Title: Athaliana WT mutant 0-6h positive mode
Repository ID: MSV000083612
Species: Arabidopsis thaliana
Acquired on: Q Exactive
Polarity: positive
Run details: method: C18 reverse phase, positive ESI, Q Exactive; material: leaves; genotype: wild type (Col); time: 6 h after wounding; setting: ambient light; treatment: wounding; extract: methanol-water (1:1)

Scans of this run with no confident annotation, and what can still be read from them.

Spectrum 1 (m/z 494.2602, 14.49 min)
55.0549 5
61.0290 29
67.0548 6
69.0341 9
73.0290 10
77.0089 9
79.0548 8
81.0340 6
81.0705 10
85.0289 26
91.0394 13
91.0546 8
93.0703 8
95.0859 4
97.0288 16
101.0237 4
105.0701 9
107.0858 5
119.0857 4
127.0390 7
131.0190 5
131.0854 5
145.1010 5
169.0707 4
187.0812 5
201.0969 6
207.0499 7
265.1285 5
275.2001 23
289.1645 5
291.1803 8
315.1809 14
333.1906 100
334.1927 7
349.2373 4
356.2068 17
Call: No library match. Candidate ion formulas, none certain: C22H40NO11+ (86% of fragment height). By mass alone: 131.0854 C10H11+, 107.0858 C8H11+, 105.0701 C8H9+, 97.0288 C5H5O2+, 93.0703 C7H9+, 91.0546 C7H7+, 91.0394 C3H7O3+, 85.0289 C4H5O2+, 81.0705 C6H9+, 81.0340 C5H5O+, 79.0548 C6H7+, 73.0290 C3H5O2+, 69.0341 C4H5O+, 67.0548 C5H7+, 61.0290 C2H5O2+.

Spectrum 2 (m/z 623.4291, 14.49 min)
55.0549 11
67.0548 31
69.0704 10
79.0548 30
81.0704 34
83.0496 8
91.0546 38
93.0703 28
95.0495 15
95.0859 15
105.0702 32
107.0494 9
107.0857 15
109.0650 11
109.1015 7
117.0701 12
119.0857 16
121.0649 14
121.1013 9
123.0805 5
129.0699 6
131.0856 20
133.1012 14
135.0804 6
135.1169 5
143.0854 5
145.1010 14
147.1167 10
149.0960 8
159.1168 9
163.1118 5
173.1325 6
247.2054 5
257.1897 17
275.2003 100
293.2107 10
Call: Best ion formula, uncertain: C39H59O6+. This ion alone may not settle the call. Confidence 0.68.
Peaks:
- m/z 55.0549 C4H7+
- m/z 67.0548 C5H7+
- m/z 69.0704 C5H9+
- m/z 79.0548 C6H7+
- m/z 81.0704 C6H9+
- m/z 83.0496 C5H7O+
- m/z 91.0546 C7H7+
- m/z 93.0703 C7H9+
- m/z 95.0495 C6H7O+
- m/z 95.0859 C7H11+
- m/z 105.0702 C8H9+
- m/z 107.0494 C7H7O+
- m/z 107.0857 C8H11+
- m/z 109.0650 C7H9O+
- m/z 109.1015 C8H13+
- m/z 117.0701 C9H9+
- m/z 119.0857 C9H11+
- m/z 121.0649 C8H9O+
- m/z 121.1013 C9H13+
- m/z 123.0805 C8H11O+
- m/z 129.0699 C10H9+
- m/z 131.0856 C10H11+
- m/z 133.1012 C10H13+
- m/z 135.0804 C9H11O+
- m/z 135.1169 C10H15+
- m/z 143.0854 C11H11+
- m/z 145.1010 C11H13+
- m/z 147.1167 C11H15+
- m/z 149.0960 C10H13O+
- m/z 159.1168 C12H15+
- m/z 163.1118 C11H15O+
- m/z 173.1325 C13H17+
- m/z 247.2054 C17H27O+
- m/z 257.1897 C18H25O+
- m/z 275.2003 C18H27O2+
- m/z 293.2107 C18H29O3+

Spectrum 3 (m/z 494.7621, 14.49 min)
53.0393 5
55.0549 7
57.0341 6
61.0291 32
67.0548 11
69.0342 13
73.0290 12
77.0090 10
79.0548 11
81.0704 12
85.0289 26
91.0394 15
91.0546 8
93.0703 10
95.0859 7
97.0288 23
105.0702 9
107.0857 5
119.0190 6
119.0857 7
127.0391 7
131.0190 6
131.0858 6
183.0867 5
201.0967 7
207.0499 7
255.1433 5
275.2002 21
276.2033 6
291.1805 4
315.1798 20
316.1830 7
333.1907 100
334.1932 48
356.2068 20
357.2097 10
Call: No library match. No formula scored well. By mass alone: 131.0858 C10H11+, 119.0857 C9H11+, 105.0702 C8H9+, 97.0288 C5H5O2+, 95.0859 C7H11+, 93.0703 C7H9+, 91.0546 C7H7+, 91.0394 C3H7O3+, 85.0289 C4H5O2+, 81.0704 C6H9+, 79.0548 C6H7+, 73.0290 C3H5O2+, 69.0342 C4H5O+, 67.0548 C5H7+, 61.0291 C2H5O2+, 57.0341 C3H5O+, 55.0549 C4H7+, 53.0393 C4H5+.
